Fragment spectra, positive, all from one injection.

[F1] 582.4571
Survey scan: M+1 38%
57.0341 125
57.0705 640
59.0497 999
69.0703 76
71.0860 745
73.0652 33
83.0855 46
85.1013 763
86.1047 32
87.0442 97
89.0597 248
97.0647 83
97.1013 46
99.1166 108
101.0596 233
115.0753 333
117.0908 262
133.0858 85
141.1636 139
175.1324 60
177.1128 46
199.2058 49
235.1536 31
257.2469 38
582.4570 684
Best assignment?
Assigned ions: 85.1013 C6H13+, 71.0860 C5H11+, 59.0497 C3H7O+, 57.0705 C4H9+. Ion C30H64NO9+, likely [M+NH4]+ of C30H60O9; structure open. Elutes at 15.0 min. Collision energy 30.

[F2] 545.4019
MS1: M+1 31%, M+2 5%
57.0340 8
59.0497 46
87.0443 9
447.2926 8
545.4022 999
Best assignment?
Ion C28H58NaO8+, likely [M+Na]+ of C28H58O8; structure open. This ion alone may not settle the call. Elutes at 15.0 min. Collision energy 30.

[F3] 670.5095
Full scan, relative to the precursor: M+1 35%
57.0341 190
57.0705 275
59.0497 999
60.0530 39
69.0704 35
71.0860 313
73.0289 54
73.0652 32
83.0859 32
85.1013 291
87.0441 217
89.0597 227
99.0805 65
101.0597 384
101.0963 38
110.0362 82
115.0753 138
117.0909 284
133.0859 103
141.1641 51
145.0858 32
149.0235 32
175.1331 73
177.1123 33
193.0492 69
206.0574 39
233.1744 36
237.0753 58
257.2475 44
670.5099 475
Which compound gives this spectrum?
Main product ions: 101.0597 C5H9O2+, 71.0860 C5H11+, 59.0497 C3H7O+. Ion C34H72NO11+, likely [M+NH4]+ of C34H68O11; structure open. Elutes at 15.0 min. Collision energy 30.

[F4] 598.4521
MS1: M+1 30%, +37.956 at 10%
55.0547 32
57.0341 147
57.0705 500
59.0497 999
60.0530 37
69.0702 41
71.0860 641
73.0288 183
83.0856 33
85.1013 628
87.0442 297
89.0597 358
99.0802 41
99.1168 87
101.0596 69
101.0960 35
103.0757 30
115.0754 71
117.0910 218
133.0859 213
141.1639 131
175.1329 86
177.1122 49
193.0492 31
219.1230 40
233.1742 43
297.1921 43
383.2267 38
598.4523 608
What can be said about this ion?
Main product ions: 89.0597 C4H9O2+, 87.0442 C4H7O2+, 85.1013 C6H13+, 71.0860 C5H11+, 59.0497 C3H7O+, 57.0705 C4H9+. Ion C30H64NO10+, likely [M+NH4]+ of C30H60O10; structure open. Elutes at 15.0 min. Collision energy 30.

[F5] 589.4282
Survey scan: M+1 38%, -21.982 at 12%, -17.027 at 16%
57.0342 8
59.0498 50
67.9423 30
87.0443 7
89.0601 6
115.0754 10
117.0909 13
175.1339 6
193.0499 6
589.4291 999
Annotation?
Ion C30H62NaO9+, likely [M+Na]+ of C30H62O9; structure open. This ion alone may not settle the call. Elutes at 15.0 min. Collision energy 30.

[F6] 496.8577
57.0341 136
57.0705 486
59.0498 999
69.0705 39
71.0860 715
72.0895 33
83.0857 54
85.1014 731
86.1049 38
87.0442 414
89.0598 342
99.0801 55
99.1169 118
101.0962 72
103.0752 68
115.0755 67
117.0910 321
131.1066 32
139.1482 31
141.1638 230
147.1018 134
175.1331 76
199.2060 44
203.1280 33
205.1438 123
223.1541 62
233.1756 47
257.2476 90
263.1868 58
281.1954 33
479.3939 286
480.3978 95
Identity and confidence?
Low-mass fragments fit 85.1014 C6H13+, 71.0860 C5H11+, 59.0498 C3H7O+. The spectrum may be mixed. Elutes at 15.0 min. Collision energy 30.

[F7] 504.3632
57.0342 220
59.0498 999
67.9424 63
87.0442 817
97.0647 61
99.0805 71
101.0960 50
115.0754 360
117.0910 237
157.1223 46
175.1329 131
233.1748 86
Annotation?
Low-mass fragments fit 115.0754 C6H11O2+, 87.0442 C4H7O2+, 59.0498 C3H7O+. Elutes at 15.0 min. Collision energy 30.

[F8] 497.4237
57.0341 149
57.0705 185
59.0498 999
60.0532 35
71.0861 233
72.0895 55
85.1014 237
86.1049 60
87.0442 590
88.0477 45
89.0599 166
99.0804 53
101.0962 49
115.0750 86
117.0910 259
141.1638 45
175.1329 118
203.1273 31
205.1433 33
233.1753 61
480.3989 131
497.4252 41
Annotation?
Ion C26H58NO7+, likely [M+NH4]+ of C26H54O7; structure open. Class: Organooxygen compounds. The selected precursor is its M+1 isotope peak. The spectrum may be mixed. Elutes at 15.0 min. Collision energy 30.

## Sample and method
MS platform: Thermo Scientific Q Exactive Plus
Accession: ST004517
